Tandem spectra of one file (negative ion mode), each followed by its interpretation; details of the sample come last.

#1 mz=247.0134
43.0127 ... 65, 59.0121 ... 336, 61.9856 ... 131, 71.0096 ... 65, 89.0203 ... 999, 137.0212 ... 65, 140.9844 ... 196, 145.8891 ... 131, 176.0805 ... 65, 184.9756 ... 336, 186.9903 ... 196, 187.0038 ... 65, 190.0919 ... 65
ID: Mass differences fit C2H4O2 to 186.9903. Formula: undetermined. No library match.

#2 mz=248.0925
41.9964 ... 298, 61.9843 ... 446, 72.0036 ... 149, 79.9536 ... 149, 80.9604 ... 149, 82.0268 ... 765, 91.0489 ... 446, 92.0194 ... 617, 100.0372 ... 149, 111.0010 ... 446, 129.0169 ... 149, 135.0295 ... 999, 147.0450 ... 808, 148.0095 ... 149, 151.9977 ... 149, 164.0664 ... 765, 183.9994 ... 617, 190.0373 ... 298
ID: Best ion formula, uncertain: C13H14NO4-. Much of the strong signal is not assigned to this ion.

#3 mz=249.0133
50.0019 ... 81 C3N-, 59.0110 ... 243, 64.0144 ... 162, 65.9962 ... 398, 76.0166 ... 162, 92.0101 ... 162, 115.0235 ... 162, 129.0219 ... 162, 131.0344 ... 243, 142.0123 ... 162 C5H4NO4-, 157.0151 ... 243, 159.0292 ... 999, 160.0269 ... 243, 174.0144 ... 162 C7H3F3NO- (CHNO3 lost), 175.0245 ... 324, 187.0170 ... 398, 188.0218 ... 513, 205.0230 ... 398
ID: Best ion formula, uncertain: C8H4F3N2O4-.

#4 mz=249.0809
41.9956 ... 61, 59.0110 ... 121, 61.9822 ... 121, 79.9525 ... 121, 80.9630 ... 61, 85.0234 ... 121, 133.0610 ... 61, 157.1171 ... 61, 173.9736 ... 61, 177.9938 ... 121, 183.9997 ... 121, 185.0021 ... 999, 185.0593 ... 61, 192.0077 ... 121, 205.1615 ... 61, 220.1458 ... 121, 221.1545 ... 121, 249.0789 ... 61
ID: Ranked ion formulas (unconfirmed): C11H13N4OS- 0.14. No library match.

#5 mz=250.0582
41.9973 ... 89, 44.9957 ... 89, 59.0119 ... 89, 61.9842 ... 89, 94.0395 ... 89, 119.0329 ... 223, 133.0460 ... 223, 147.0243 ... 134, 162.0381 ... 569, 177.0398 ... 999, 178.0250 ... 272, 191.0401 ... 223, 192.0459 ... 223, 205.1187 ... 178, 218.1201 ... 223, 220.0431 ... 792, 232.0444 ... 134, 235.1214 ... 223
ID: Likely formula C9H9N5O4 ([M-H]-, ion C9H8N5O4-).

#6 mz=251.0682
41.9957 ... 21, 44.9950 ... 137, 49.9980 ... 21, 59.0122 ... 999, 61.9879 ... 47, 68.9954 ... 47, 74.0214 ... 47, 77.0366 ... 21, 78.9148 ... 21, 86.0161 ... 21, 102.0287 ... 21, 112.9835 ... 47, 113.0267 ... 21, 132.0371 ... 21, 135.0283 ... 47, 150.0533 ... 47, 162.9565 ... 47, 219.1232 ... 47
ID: Small ions: 59.0122 C2H3O2-. Ranked ion formulas (unconfirmed): C11H11N2O5- 0.38. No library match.

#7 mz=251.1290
59.0131 ... 999 C2H3O2-, 61.9844 ... 66, 78.9146 ... 66, 96.9614 ... 389, 109.0130 ... 66, 123.0012 ... 66, 126.8967 ... 66, 126.9077 ... 66, 207.1355 ... 131 C13H19O2- (CO2 lost), 221.1480 ... 66, 235.1198 ... 131, 236.1212 ... 131
ID: Best ion formula, uncertain: C14H19O4-.

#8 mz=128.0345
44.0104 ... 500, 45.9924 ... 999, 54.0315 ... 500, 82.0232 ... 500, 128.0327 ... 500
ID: Best ion formula, uncertain: C5H6NO3-.

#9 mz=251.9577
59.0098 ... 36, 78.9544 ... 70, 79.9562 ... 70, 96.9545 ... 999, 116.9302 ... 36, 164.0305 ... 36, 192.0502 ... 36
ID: Likely inorganic or metal-containing ion.

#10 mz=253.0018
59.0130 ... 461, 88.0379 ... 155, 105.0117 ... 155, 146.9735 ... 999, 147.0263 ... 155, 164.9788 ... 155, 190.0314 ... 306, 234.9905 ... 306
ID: Small ions: 59.0130 C2H3O2-. Formula: undetermined. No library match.

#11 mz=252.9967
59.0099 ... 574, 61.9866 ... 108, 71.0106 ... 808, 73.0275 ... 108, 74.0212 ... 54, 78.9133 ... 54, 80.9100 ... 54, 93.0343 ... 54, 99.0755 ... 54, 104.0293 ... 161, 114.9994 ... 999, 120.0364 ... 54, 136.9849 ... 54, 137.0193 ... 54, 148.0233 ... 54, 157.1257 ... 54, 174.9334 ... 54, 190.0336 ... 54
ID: Formula: undetermined. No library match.

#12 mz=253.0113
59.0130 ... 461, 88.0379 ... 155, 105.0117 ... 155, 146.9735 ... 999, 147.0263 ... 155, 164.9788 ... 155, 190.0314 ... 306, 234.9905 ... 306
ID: Small ions: 88.0379 C3H6NO2-, 59.0130 C2H3O2-. Formula: undetermined. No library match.

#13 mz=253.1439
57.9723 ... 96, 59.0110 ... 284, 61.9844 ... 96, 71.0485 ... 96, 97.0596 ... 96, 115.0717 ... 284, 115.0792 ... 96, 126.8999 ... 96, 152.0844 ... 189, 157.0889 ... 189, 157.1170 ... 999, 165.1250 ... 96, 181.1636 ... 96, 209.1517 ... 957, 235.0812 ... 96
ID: Likely formula C14H22O4 ([M-H]-, ion C14H21O4-). Much of the strong signal is not assigned to this ion.

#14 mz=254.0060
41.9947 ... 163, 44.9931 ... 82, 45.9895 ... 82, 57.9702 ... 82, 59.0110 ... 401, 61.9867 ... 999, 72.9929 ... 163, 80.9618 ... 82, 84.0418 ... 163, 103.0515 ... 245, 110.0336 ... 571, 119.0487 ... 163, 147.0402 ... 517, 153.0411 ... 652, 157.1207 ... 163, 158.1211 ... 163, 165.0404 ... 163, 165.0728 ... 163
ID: Small ions: 110.0336 C4H4N3O-, 72.9929 C2HO3-. Formula: undetermined. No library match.

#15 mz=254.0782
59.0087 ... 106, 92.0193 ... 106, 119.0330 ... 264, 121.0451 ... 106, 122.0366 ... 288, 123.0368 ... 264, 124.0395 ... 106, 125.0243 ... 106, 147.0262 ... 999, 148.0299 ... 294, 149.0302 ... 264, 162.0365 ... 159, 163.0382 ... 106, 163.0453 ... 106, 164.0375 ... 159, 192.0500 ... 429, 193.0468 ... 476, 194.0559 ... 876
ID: Mass differences fit C2H4O2 to 194.0559. Ranked ion formulas (unconfirmed): C10H12N3O5- 0.69. If right, neutral C10H13N3O5, [M-H]-. Under C10H12N3O5-: fragments: 163.0382 C9H7O3-, 119.0330 C4H7O4-. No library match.

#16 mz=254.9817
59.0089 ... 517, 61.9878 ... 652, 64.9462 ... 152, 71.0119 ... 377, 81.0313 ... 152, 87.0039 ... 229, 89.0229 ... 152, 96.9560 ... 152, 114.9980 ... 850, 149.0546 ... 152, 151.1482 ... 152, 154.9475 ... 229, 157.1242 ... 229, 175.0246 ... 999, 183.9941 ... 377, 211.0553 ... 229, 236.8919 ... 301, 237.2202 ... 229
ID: Best ion formula, uncertain: C6H7O9S-.

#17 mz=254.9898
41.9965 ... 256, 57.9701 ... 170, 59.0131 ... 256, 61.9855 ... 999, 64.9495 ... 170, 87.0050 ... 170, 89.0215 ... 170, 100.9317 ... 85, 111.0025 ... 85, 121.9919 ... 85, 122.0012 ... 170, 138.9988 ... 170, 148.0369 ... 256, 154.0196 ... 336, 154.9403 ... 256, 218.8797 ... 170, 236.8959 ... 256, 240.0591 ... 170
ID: Best ion formula, uncertain: C8H3N2O8-.

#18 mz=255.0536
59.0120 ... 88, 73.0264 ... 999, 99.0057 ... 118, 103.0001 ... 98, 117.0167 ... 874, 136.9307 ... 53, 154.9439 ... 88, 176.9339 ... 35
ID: Small ions: 59.0120 C2H3O2-. Ranked ion formulas (unconfirmed): C12H7N4O3- 0.09. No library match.

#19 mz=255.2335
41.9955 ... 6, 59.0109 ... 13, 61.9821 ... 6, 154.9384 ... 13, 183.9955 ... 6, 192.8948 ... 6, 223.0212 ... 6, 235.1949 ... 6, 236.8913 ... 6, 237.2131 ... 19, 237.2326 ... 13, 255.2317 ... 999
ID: Best ion formula, uncertain: C16H31O2-.

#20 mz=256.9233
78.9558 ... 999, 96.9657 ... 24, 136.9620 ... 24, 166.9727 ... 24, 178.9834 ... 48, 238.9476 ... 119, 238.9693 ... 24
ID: Likely inorganic or metal-containing ion.

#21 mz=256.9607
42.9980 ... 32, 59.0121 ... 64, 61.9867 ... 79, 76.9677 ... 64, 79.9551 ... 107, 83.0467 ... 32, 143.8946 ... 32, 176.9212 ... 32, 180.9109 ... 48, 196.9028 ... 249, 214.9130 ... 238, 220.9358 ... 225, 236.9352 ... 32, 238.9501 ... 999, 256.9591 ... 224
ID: Likely inorganic or metal-containing ion.

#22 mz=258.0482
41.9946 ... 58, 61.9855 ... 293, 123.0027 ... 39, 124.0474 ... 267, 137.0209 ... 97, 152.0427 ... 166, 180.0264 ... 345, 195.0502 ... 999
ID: Formula: undetermined. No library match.

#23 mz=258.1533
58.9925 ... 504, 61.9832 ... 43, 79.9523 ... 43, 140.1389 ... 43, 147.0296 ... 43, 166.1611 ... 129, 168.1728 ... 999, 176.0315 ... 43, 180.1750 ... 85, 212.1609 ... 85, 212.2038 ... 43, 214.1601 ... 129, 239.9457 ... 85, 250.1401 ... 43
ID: Mass differences fit CO2 to 214.1601. Formula: undetermined. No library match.

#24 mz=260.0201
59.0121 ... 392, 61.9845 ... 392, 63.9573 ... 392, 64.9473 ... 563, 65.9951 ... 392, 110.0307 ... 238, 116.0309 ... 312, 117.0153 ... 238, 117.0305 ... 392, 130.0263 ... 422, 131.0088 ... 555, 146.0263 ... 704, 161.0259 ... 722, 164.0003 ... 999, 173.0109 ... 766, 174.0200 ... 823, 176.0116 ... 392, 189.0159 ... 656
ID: Best ion formula, uncertain: C12H6NO6-.

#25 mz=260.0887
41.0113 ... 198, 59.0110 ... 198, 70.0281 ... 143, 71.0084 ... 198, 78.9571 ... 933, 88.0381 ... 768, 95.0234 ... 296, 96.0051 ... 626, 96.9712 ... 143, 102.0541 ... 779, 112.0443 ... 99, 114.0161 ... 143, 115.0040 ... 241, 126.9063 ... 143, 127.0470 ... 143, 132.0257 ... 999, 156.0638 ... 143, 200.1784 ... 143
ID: Best ion formula, uncertain: C9H14N3O6-.
